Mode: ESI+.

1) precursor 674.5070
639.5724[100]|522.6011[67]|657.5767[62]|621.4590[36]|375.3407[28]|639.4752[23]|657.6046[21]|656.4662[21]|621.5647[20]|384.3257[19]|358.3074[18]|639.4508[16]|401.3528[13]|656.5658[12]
Precursor loses H2O + NH3 to 639.4752. No formula scored well. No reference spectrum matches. RT = 9.5 min

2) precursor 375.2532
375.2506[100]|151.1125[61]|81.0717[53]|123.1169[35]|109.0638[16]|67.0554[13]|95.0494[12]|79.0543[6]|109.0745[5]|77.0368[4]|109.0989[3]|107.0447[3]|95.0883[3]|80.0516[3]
Small ions: 123.1169 C9H15+, 79.0543 C6H7+, 67.0554 C5H7+. No formula scored well. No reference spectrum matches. RT = 9.6 min

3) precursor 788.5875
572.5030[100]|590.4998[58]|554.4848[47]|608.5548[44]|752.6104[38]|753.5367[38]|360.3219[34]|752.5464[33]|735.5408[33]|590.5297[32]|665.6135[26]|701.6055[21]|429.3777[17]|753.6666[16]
Precursor loses HCl to 752.6104. No formula scored well. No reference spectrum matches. RT = 9.9 min

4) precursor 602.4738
411.3641[100] = C29H47O+|549.4735[73] = C34H63NO4+•|585.4221[70]|307.2279[42] = C19H31O3+|397.3460[41] = C28H45O+|567.4382[38] = C37H59O4+ loss of H2O + NH3|335.2596[21] = C21H35O3+|407.3689[19] = C30H47+|95.0874[17]|159.1201[15]|215.1802[14] = C16H23+|549.4545[11] = C34H61O5+ loss of C3H3N|233.1895[11] = C16H25O+|81.0712[10] = C6H9+
Best ion formula, uncertain: C37H64NO5+. This scan alone may not settle the call. Estimated probability 0.72. RT = 10.1 min

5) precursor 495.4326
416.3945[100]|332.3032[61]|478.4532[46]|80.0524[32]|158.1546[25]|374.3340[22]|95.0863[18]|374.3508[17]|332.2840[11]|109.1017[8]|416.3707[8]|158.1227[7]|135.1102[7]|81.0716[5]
Small ions: 109.1017 C8H13+, 95.0863 C7H11+. No formula scored well. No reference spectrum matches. RT = 9.8 min

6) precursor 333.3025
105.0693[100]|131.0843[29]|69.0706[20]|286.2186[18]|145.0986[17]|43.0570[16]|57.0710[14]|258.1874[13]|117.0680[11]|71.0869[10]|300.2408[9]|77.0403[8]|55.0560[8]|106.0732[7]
Small ions: 71.0869 C5H11+, 69.0706 C5H9+, 57.0710 C4H9+. No formula scored well. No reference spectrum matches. RT = 9.2 min

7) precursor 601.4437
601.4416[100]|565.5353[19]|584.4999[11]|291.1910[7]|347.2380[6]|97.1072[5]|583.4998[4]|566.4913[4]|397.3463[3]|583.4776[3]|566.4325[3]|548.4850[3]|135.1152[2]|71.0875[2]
Ion formula C35H62NaO6+; adduct and structure open. Another ion of the same compound would help confirm this. RT = 9.7 min

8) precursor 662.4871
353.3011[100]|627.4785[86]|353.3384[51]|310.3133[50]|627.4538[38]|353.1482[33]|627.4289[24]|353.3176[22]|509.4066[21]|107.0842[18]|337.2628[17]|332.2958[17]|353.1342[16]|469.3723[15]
Precursor loses H2O + NH3 to 627.4538. No formula scored well. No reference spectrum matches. RT = 9.4 min

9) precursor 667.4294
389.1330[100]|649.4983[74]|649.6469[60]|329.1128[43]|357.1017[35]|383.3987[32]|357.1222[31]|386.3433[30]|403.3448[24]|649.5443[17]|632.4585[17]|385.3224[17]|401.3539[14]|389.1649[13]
Best ion formula, uncertain: C39H64KO6+. Another ion of the same compound would help confirm this. RT = 9.7 min

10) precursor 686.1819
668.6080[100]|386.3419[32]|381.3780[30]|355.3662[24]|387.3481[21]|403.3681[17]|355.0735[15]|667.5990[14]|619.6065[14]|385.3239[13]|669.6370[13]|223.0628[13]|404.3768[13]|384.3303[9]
No formula scored well. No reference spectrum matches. RT = 10.1 min

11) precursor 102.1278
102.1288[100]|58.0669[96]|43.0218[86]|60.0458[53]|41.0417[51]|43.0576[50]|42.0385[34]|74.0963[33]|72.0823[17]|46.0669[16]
Best ion formula, uncertain: C6H16N+. The call may need more than this one scan. Much of the strong signal is not assigned to this ion. RT = 10.0 min

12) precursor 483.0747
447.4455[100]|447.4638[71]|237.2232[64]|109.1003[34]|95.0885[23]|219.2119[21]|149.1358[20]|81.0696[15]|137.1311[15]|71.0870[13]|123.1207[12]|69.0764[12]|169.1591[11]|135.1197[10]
Small ions: 71.0870 C5H11+. No formula scored well. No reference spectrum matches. RT = 10.1 min

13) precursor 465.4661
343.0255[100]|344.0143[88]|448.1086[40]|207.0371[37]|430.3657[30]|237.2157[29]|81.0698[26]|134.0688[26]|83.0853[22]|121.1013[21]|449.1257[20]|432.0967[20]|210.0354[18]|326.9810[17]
Small ions: 121.1013 C9H13+, 83.0853 C6H11+, 81.0698 C6H9+. No formula scored well. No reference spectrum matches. RT = 10.1 min

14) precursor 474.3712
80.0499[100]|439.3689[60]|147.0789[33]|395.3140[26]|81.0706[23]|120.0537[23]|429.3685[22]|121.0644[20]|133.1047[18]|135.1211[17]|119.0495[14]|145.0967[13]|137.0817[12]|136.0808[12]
Small ions: 145.0967 C6H13N2O2+, 81.0706 C6H9+, 80.0499 C5H6N+. No formula scored well. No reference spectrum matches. RT = 9.8 min

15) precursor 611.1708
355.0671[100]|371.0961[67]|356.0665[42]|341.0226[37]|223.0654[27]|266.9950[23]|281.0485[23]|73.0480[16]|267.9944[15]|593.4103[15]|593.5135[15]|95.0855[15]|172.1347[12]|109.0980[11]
Small ions: 172.1347 C9H18NO2+, 95.0855 C7H11+. No formula scored well. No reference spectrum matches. RT = 9.1 min

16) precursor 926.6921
841.6146[100] = C51H85O9+ loss of CH11NO3|873.6841[47]|873.6297[28]|827.5790[27] = C45H81NO12+•|333.2503[22]|805.5898[20]|181.1117[19]|827.6190[17] = C46H85NO11+•|709.6212[15]|579.5165[14]|501.3762[13]|805.6018[8] = C44H85O12+|841.5813[6]|471.3855[6] = C31H51O3+
Best ion formula, uncertain: C52H96NO12+. Another ion of the same compound would help confirm this. Estimated probability 0.72. RT = 9.7 min

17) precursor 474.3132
362.1885[100] = C20H29NO3P+|418.2487[51] = C24H37NO3P+ loss of C4H8|306.1265[42] = C16H21NO3P+|250.0646[34]|474.3098[26] = C28H45NO3P+ precursor|438.3694[15]|456.3806[14]|439.3915[11]|97.0999[7]|439.3692[6]|107.0491[5]|83.0867[5] = C6H11+|313.2737[5]|81.0686[4]
Best ion formula, uncertain: C28H45NO3P+. Likely class: Benzene and substituted derivatives. Estimated probability 0.72. RT = 9.0 min.
Structure candidates for C28H44NO3P [M+H]+, most likely first: CC(C)(C)c1ccc(OP(N)(=O)Oc2ccc(C(C)(C)C)cc2C(C)(C)C)c(C(C)(C)C)c1 (in silico) 18% | not listed 82%

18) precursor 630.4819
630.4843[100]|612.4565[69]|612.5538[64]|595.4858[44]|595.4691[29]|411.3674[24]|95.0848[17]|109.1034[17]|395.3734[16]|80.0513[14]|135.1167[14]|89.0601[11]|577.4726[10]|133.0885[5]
Small ions: 89.0601 C4H9O2+. Possible markers: 89.0601 (polyethylene glycol unit). No formula scored well. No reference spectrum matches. RT = 9.9 min

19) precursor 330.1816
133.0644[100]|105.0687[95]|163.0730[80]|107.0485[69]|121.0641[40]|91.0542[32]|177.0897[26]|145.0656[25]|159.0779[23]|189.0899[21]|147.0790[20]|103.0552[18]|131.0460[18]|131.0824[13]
Small ions: 103.0552 C8H7+, 91.0542 C7H7+. Possible markers: 91.0542 (benzyl or tropylium). No formula scored well. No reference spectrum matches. RT = 9.4 min

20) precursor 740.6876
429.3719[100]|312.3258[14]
Tentative formulas, best first: C49H90NO3+, score 0.48. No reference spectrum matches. RT = 9.8 min

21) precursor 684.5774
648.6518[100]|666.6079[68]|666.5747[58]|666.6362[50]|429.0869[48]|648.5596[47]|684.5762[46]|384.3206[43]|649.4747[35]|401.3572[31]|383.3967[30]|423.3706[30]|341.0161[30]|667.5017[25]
Precursor loses 2 H2O to 648.5596. No formula scored well. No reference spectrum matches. RT = 9.5 min

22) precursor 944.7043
927.7029[100] = C52H97NO12+•|909.5599[83]|909.6813[77]|579.4912[53] = C35H65NO5+•|672.5411[38] = C38H74NO8+|926.5475[33]|910.4908[33]|285.2075[31] = C16H29O4+|926.6700[22] = C52H94O13+•|409.3336[22] = C25H45O4+|891.6978[22]|876.6205[22]|873.6705[22] = C49H93O12+ loss of C3H5NO|855.5836[21]
Likely formula C52H97NO13 ([M+H]+, ion C52H98NO13+). Estimated probability 0.77. RT = 9.7 min

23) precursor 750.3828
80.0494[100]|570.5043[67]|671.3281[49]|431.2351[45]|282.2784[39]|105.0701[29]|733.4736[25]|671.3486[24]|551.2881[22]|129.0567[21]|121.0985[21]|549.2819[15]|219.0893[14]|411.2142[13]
Small ions: 105.0701 C8H9+, 80.0494 C5H6N+. No formula scored well. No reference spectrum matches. RT = 9.0 min

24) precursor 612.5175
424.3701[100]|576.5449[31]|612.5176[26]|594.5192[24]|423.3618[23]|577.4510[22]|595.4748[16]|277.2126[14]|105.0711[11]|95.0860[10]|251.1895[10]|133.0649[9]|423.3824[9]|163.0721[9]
Precursor loses HCl to 576.5449. Small ions: 105.0711 C8H9+, 95.0860 C7H11+. No formula scored well. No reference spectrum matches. RT = 9.7 min

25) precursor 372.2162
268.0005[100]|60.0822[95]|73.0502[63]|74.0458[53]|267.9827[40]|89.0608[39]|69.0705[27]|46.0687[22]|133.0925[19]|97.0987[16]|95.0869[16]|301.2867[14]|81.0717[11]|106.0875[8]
Ion formula C22H30NO4+; adduct and structure open. Another ion of the same compound would help confirm this. Much of the strong signal is not assigned to this ion. RT = 9.1 min

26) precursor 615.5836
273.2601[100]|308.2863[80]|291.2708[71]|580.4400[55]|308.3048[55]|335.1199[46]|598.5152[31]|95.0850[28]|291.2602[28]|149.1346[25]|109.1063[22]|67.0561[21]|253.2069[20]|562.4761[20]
Best ion formula, uncertain: C40H75N2O2+. Another ion of the same compound would help confirm this. RT = 9.0 min

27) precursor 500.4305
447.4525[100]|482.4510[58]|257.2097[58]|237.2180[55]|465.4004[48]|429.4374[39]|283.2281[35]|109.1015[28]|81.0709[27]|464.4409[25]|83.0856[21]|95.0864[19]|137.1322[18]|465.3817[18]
Best ion formula, uncertain: C29H58NO5+. This scan alone may not settle the call. Much of the strong signal is not assigned to this ion. RT = 10.1 min

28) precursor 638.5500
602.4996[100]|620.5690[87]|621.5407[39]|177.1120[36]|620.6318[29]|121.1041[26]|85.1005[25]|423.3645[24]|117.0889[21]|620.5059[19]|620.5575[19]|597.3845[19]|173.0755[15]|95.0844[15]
Small ions: 85.1005 C6H13+. No formula scored well. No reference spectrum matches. RT = 9.9 min

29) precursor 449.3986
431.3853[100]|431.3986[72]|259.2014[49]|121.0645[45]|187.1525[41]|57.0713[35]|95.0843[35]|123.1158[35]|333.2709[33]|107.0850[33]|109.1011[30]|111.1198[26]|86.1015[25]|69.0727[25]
Best ion formula, uncertain: C29H53O3+. RT = 10.0 min

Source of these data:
Source given for the study: unidentified soil organisms
Mass spectrometer: TripleTOF 5600
Material: soil
Method: positive mode, TripleTOF 5600
Dataset: Nitrogen deposition soil samples
Tags: untargeted soil metabolomics
